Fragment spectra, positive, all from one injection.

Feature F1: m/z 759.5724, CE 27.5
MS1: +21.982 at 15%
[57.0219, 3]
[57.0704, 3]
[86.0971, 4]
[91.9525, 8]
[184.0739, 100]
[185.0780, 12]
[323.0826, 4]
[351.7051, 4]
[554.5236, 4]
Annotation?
Probably PC 34:2, C42H80NO8P, as [M+H]+. What was isolated is the M+1 isotope of that ion. (p = 0.88). It comes off at 16.6 min.

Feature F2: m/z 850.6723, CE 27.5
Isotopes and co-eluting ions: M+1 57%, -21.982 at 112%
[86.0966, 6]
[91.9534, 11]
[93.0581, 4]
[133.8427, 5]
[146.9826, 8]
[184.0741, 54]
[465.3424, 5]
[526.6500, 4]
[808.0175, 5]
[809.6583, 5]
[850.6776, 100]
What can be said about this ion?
A weak lead: PC O-42:5, C50H92NO7P, [M+H]+. (p = 0.59). It comes off at 16.6 min.
Assigned peaks: 86.0966 C5H12N+; 184.0741 C5H15NO4P+; 850.6776 C50H93NO7P+ precursor

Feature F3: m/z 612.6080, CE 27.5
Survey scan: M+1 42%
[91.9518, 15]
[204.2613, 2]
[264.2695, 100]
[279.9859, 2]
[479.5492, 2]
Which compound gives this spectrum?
A weak lead: Cer 42:2;O2, C42H81NO3, [M+H-2H2O]+. Another ion of the same compound would help confirm this. (p = 0.58). It comes off at 16.6 min.
Assigned peaks: 264.2695 C18H34N+

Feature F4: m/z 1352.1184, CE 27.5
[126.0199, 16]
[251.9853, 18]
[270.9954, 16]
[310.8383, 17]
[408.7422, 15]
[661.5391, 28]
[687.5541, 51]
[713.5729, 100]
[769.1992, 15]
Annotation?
Ion formula C82H152NaO12+; adduct and structure open. Another ion of the same compound would help confirm this. Much of the strong signal is not assigned to this ion. It comes off at 16.6 min.

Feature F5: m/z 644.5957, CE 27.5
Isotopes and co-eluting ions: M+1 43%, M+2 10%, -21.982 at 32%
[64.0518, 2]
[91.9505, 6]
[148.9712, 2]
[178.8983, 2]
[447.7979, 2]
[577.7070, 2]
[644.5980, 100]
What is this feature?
Reads as inorganic or metal-containing ion. (p = 0.65). It comes off at 16.6 min.

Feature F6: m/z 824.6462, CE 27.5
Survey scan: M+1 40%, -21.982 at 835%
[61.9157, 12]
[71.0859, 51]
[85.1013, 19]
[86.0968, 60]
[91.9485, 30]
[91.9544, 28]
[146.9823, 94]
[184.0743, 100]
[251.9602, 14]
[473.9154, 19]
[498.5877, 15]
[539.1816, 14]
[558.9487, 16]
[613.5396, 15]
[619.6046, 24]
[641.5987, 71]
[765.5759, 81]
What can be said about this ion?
Best ion formula, uncertain: C46H92NNaO7P+. Another ion of the same compound would help confirm this. (p = 0.77). It comes off at 16.6 min.
Assigned peaks: 71.0859 C5H11+; 85.1013 C6H13+; 86.0968 C5H12N+; 146.9823 C2H5NaO4P+; 765.5759 C43H83NaO7P+ loss of C3H9N

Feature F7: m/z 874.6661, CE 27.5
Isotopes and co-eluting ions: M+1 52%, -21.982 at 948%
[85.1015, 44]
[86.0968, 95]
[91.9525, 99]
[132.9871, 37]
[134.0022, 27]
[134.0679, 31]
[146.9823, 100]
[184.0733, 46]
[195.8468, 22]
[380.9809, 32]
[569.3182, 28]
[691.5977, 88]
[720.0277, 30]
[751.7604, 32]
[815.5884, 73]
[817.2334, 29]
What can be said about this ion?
Probably PC O-42:4, C50H94NO7P, as [M+Na]+. This scan alone may not settle the call. (p = 0.73). It comes off at 16.6 min.
Assigned peaks: 85.1015 C6H13+; 86.0968 C5H12N+; 146.9823 C2H5NaO4P+; 815.5884 C47H85NaO7P+ loss of C3H9N

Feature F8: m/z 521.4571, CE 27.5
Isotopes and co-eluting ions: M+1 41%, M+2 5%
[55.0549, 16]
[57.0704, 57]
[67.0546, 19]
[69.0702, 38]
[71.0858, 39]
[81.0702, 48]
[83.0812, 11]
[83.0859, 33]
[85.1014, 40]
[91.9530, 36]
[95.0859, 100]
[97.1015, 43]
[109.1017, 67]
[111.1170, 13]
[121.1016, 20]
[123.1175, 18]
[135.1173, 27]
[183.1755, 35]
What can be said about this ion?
By mass alone: 135.1173 C10H15+, 123.1175 C9H15+, 121.1016 C9H13+, 111.1170 C8H15+, 109.1017 C8H13+, 97.1015 C7H13+, 95.0859 C7H11+, 85.1014 C6H13+, 83.0859 C6H11+, 81.0702 C6H9+, 71.0858 C5H11+, 69.0702 C5H9+, 67.0546 C5H7+, 57.0704 C4H9+, 55.0549 C4H7+. It comes off at 16.6 min.

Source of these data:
Acquired on: Thermo Q Exactive Orbitrap
Run type: pooled QC
Sample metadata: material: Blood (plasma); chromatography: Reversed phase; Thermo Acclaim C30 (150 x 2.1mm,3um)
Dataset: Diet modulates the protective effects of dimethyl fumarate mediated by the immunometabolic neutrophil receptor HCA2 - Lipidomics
